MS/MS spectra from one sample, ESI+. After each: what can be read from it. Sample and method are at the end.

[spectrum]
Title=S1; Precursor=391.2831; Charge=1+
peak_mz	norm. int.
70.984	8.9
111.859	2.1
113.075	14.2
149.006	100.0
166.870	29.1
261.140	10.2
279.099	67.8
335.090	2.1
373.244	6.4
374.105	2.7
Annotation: Ion formula probably C24H39O4+. This scan alone may not settle the call. Some main peaks are unassigned, so the spectrum may be mixed. tR 0.0 min.

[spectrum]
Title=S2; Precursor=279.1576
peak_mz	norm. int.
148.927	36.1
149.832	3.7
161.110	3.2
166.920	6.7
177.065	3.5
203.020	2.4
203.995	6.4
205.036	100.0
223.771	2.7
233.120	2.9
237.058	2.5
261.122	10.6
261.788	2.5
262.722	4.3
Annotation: Ion formula C16H23O4+; adduct and structure open. This scan alone may not settle the call. Some main peaks are unassigned, so the spectrum may be mixed. tR 0.1 min.

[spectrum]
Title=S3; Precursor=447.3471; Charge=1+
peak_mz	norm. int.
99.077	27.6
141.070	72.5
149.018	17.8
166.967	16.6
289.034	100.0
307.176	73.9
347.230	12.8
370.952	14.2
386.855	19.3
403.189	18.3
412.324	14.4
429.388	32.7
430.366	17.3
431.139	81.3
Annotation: Ion formula probably C28H47O4+. This scan alone may not settle the call. Some main peaks are unassigned, so the spectrum may be mixed. tR 0.4 min.

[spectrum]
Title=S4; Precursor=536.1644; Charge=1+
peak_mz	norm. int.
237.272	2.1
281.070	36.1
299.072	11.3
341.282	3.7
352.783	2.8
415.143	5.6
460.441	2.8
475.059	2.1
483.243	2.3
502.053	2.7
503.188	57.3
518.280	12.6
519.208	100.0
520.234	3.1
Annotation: Reads as siloxane background ion. This scan alone may not settle the call. (p = 0.93). tR 0.4 min.

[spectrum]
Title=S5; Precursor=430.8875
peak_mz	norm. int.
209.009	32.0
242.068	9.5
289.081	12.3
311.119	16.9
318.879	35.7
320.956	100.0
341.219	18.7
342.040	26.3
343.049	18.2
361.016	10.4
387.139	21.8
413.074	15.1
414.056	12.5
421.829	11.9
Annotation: Reads as inorganic or metal-containing ion. This scan alone may not settle the call. (p = 0.78). tR 0.5 min.

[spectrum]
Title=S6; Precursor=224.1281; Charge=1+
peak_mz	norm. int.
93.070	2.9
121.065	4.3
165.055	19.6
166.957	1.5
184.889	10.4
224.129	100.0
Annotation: Ion formula probably C12H18NO3+. This spectrum alone may not be enough to confirm it. (p = 0.69). tR 0.5 min.
Annotated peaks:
  m/z 93.070 C7H9+
  m/z 121.065 C8H9O+
  m/z 165.055 C9H9O3+ (C3H9N lost)
  m/z 224.129 precursor

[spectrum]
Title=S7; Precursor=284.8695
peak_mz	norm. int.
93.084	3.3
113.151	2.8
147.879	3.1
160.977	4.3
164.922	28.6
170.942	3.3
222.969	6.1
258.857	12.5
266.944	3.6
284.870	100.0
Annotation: Reads as inorganic or metal-containing ion. (p = 0.80). tR 0.5 min.

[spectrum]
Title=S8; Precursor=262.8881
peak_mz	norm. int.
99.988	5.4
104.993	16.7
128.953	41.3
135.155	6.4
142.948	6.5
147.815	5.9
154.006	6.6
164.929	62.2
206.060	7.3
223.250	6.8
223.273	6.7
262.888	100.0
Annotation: Reads as inorganic or metal-containing ion. (p = 0.80). tR 0.6 min.

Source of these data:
Organism: Homo sapiens
Instrument: LTQ Orbitrap Velos
Treatment: MERS-CoV delta4b mutant infection
Material: Calu-3 2B4 cells
Method: lipidomics, positive mode
Time: 12 hours
Project: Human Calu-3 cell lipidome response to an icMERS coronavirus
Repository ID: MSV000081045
